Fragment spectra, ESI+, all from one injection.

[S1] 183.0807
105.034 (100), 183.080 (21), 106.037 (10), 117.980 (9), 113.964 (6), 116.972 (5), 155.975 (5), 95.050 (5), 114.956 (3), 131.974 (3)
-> [M+H]+ of C13H10O, probably Benzophenone, O=C(c1ccccc1)c1ccccc1. Class: Benzene and substituted derivatives. (p = 0.78). RT 500 s.
Possible structures for C13H10O [M+H]+ (probability): Benzophenone, O=C(c1ccccc1)c1ccccc1 78% | not listed 22%
Fragment ions: 183.080: C13H11O+ (precursor) | 105.034: C7H5O+ benzoyl | 95.050: C6H7O+ (C7H4 lost)

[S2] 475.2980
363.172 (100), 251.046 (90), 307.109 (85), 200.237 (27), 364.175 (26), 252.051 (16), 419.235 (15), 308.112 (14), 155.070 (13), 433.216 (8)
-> Tentatively bis(2,4-ditert-butylphenyl) hydrogen phosphate, CC(C)(C)c1ccc(OP(=O)(O)Oc2ccc(C(C)(C)C)cc2C(C)(C)C)c(C(C)(C)C)c1 (C28H43O4P, [M+H]+). Class: Organic phosphoric acids and derivatives. (p = 0.56). RT 501 s.
Possible structures for C28H43O4P [M+H]+ (probability): bis(2,4-ditert-butylphenyl) hydrogen phosphate, CC(C)(C)c1ccc(OP(=O)(O)Oc2ccc(C(C)(C)C)cc2C(C)(C)C)c(C(C)(C)C)c1 56% | not listed 44%
Fragment ions: 419.235: C24H36O4P+ (C4H8 lost) | 363.172: C20H28O4P+ | 307.109: C16H20O4P+ | 251.046: C12H12O4P+

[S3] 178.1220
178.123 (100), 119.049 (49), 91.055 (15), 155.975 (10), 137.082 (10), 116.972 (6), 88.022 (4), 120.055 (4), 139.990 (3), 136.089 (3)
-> The ion is C11H16NO+. A better scan would help confirm this. (p = 0.97). RT 501 s.
Fragment ions: 178.123: C11H16NO+ (precursor) | 119.049: C8H7O+ (C3H9N lost) | 91.055: C7H7+ (C4H9NO lost)

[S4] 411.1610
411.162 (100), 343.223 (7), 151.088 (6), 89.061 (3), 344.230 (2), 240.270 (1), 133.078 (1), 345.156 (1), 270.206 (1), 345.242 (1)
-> Best ion formula, uncertain: C18H28NaO9+. Another ion of the same compound would help confirm this. RT 501 s.

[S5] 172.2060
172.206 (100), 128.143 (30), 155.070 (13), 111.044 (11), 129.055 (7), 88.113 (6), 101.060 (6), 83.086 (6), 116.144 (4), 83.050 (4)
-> C11H26N+; most likely C11H25N as [M+H]+. No structure assigned. Class: Organonitrogen compounds. A better scan would help confirm this. (p = 0.78). RT 502 s.
Fragment ions: 172.206: C11H26N+ (precursor) | 128.143: C8H18N+ (C3H8 lost) | 116.144: C7H18N+ (C4H8 lost) | 88.113: C5H14N+ (C6H12 lost) | 83.086: C6H11+ (C5H15N lost)

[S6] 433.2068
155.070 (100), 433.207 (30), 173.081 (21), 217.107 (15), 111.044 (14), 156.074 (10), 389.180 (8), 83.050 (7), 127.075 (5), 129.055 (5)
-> Tentatively 1,4,7,14,17,20-hexaoxacyclohexacosane-8,13,21,26-tetrone, O=C1CCCCC(=O)OCCOCCOC(=O)CCCCC(=O)OCCOCCO1 (C20H32O10, [M+H]+). Class: Carboxylic acids and derivatives. (p = 0.67). RT 502 s.
Possible structures for C20H32O10 [M+H]+ (probability): 1,4,7,14,17,20-hexaoxacyclohexacosane-8,13,21,26-tetrone, O=C1CCCCC(=O)OCCOCCOC(=O)CCCCC(=O)OCCOCCO1 67% | not listed 33%
Fragment ions: 433.207: C20H33O10+ (precursor) | 389.180: C18H29O9+ (C2H4O lost) | 217.107: C10H17O5+ | 173.081: C8H13O4+ | 155.070: C8H11O3+ | 129.055: C6H9O3+ | 127.075: C7H11O2+ | 111.044: C6H7O2+ | 83.050: C5H7O+

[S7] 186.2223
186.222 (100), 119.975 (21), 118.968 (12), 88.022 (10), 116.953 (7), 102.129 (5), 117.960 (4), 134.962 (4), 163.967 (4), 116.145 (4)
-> Best ion formula, uncertain: C12H28N+. A better scan would help confirm this. RT 502 s.

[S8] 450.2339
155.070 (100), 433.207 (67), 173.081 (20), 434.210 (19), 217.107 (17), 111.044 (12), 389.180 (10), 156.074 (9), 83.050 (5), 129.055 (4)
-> [M+NH4]+ of C20H32O10, probably 1,4,7,14,17,20-hexaoxacyclohexacosane-8,13,21,26-tetrone, O=C1CCCCC(=O)OCCOCCOC(=O)CCCCC(=O)OCCOCCO1. Class: Carboxylic acids and derivatives. (p = 0.74). RT 503 s.
Possible structures for C20H32O10 [M+NH4]+ (probability): 1,4,7,14,17,20-hexaoxacyclohexacosane-8,13,21,26-tetrone, O=C1CCCCC(=O)OCCOCCOC(=O)CCCCC(=O)OCCOCCO1 74% | not listed 26%
Fragment ions: 433.207: C20H33O10+ (NH3 lost) | 389.180: C18H29O9+ (C2H7NO lost) | 217.107: C10H17O5+ | 173.081: C8H13O4+ | 155.070: C8H11O3+ | 111.044: C6H7O2+ | 83.050: C5H7O+

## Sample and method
Organism: Homo sapiens
Mass spectrometer: Q Exactive
Study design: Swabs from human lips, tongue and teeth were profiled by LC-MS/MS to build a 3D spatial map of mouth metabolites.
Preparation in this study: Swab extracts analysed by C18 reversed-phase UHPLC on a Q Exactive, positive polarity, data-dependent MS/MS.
Material: mouth swab
Method: C18 RP-UHPLC, Q Exactive, positive mode
Study: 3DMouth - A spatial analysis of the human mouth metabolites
